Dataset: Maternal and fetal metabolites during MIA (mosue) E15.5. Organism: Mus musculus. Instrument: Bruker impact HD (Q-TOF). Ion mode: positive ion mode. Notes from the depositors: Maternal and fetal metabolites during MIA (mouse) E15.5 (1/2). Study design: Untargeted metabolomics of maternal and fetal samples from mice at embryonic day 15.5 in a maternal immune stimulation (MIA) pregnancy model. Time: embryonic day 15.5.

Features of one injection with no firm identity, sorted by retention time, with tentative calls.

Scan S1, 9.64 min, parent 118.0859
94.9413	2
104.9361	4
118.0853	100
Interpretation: Best ion formula, uncertain: C5H12NO2+.

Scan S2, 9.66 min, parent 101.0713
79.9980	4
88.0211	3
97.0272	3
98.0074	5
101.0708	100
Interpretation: Composition C4H9N2O+; not identified further. A better scan would help confirm this.

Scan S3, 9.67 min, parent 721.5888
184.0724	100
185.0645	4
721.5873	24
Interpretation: C39H82N2O7P+; most likely C39H81N2O7P as [M+H]+. No structure assigned. A better scan would help confirm this.
Peak formulas, by exact mass: 721.5873 precursor; 184.0724 C5H15NO4P+

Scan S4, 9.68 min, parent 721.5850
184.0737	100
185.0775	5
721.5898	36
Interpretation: C39H82N2O7P+; most likely C39H81N2O7P as [M+H]+. No structure assigned.

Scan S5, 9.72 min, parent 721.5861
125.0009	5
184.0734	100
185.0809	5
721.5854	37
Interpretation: C39H82N2O7P+; most likely C39H81N2O7P as [M+H]+. No structure assigned.
Peak formulas, by exact mass: 721.5854 precursor; 185.0809 C9H13O4+; 184.0734 C5H15NO4P+

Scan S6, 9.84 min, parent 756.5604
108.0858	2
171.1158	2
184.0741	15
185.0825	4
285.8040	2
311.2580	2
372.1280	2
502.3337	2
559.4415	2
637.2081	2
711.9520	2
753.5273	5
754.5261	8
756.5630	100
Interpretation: Small ions: 171.1158 C13H15+.

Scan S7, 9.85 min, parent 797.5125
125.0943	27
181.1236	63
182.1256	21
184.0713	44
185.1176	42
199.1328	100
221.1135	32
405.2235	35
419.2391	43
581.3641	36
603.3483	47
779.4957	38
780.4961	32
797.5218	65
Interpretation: No annotation.

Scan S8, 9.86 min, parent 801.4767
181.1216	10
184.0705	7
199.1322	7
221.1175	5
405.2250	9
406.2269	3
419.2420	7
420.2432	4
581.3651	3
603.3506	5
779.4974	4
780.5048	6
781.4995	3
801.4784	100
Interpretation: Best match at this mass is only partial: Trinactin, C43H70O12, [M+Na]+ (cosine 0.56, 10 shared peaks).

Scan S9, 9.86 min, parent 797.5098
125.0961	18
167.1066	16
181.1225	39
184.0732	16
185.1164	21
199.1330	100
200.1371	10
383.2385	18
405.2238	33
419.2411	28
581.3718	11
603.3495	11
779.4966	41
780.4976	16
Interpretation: Best ion formula, uncertain: C43H73O13+.
Chance of each structure for C43H72O13 [M+H]+: CCC(O)CC1CCC(C(C)C(=O)OC(CC)CC2CCC(C(C)C(=O)OC(C)CC3CCC(C(C)C(=O)OC(CC)CC4CCC(C(C)C(=O)O)O4)O3)O2)O1 (18%); not listed (82%)
Peak formulas, by exact mass: 419.2411 C24H35O6+; 405.2238 C23H33O6+; 199.1330 C11H19O3+; 185.1164 C10H17O3+; 184.0732 C9H12O4+•; 181.1225 C11H17O2+; 167.1066 C10H15O2+; 125.0961 C8H13O+

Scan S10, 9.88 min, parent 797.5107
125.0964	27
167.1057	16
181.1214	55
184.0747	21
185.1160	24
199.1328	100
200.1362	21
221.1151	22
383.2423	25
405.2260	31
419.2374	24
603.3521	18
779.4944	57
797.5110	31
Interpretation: Best ion formula, uncertain: C43H73O13+.
Chance of each structure for C43H72O13 [M+H]+: CCC(O)CC1CCC(C(C)C(=O)OC(CC)CC2CCC(C(C)C(=O)OC(C)CC3CCC(C(C)C(=O)OC(CC)CC4CCC(C(C)C(=O)O)O4)O3)O2)O1 (18%); not listed (82%)
Peak formulas, by exact mass: 779.4944 C43H71O12+ loss of H2O; 419.2374 C31H31O+; 405.2260 C23H33O6+; 383.2423 C21H35O6+; 221.1151 C13H17O3+; 199.1328 C11H19O3+; 185.1160 C10H17O3+; 181.1214 C11H17O2+; 167.1057 C10H15O2+; 125.0964 C8H13O+

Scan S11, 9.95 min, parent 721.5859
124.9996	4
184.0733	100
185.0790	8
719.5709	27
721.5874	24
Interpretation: C39H82N2O7P+; most likely C39H81N2O7P as [M+H]+. No structure assigned.
Peak formulas, by exact mass: 721.5874 precursor; 184.0733 C5H15NO4P+; 124.9996 C2H6O4P+

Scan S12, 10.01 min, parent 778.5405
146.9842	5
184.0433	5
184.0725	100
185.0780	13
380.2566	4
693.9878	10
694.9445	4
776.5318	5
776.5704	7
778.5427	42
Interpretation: C44H77NO8P+; most likely C44H76NO8P as [M+H]+. No structure assigned. Likely class: Glycerophospholipids.
Peak formulas, by exact mass: 778.5427 precursor; 184.0725 C5H15NO4P+; 146.9842 C4H4O4P+

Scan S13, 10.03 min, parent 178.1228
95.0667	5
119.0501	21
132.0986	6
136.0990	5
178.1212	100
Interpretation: Composition C11H16NO+; not identified further. A better scan would help confirm this.

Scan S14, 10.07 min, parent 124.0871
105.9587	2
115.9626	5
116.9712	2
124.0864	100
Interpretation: Best ion formula, uncertain: C6H10N3+. A better scan would help confirm this.

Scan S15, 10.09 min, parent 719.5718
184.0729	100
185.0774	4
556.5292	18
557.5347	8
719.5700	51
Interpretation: Likely the lipid SM 34:1;O3 (C39H79N2O7P, [M+H]+).
Peak formulas, by exact mass: 719.5700 precursor; 556.5292 C34H70NO4+; 184.0729 C5H15NO4P+

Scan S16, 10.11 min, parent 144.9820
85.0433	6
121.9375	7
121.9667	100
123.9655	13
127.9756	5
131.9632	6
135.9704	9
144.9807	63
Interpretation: Likely inorganic or metal-containing ion.

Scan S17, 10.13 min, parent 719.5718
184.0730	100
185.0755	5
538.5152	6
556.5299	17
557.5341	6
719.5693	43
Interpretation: Likely the lipid SM 34:1;O3 (C39H79N2O7P, [M+H]+).
Peak formulas, by exact mass: 719.5693 precursor; 556.5299 C34H70NO4+; 538.5152 C34H68NO3+; 184.0730 C5H15NO4P+

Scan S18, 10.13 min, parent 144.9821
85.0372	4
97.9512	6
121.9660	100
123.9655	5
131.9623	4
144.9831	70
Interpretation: Likely inorganic or metal-containing ion.

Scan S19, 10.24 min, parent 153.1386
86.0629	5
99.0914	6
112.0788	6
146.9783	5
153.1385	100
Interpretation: Composition C9H17N2+; not identified further.

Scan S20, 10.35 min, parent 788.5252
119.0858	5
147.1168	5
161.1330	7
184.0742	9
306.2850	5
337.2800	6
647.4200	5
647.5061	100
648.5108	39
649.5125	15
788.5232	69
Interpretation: Composition C45H75NO8P+; not identified further.

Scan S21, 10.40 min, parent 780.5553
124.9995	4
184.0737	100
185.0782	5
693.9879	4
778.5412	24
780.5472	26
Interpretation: Best ion formula, uncertain: C42H80NNaO8P+. Another ion of the same compound would help confirm this.

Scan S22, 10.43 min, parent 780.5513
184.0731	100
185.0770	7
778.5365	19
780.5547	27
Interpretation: C44H79NO8P+; most likely C44H78NO8P as [M+H]+. No structure assigned. Likely class: Glycerophospholipids.
Peak formulas, by exact mass: 780.5547 precursor; 184.0731 C5H15NO4P+

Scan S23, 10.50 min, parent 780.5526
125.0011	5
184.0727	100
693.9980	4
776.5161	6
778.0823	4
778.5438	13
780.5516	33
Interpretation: C44H79NO8P+; most likely C44H78NO8P as [M+H]+. No structure assigned. Likely class: Glycerophospholipids.
Peak formulas, by exact mass: 780.5516 precursor; 184.0727 C5H15NO4P+

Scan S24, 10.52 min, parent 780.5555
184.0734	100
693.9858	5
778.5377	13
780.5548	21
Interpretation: Best ion formula, uncertain: C42H80NNaO8P+. Another ion of the same compound would help confirm this.

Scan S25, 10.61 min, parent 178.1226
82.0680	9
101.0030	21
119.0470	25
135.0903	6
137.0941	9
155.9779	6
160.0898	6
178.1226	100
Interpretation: Composition C11H16NO+; not identified further. A better scan would help confirm this.

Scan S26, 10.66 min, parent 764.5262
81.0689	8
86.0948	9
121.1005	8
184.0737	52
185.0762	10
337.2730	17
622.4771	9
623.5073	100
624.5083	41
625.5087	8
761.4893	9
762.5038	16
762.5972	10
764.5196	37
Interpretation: Best ion formula, uncertain: C43H75NO8P+.

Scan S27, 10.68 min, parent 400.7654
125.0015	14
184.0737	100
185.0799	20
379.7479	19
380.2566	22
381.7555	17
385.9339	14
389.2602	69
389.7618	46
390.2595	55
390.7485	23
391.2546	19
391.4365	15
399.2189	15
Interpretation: No confident match or formula.

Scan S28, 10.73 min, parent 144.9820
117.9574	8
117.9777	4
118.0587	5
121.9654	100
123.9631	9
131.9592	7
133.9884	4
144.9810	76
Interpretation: Likely inorganic or metal-containing ion.

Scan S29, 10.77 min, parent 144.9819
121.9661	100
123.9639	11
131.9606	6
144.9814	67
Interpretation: Likely inorganic or metal-containing ion.
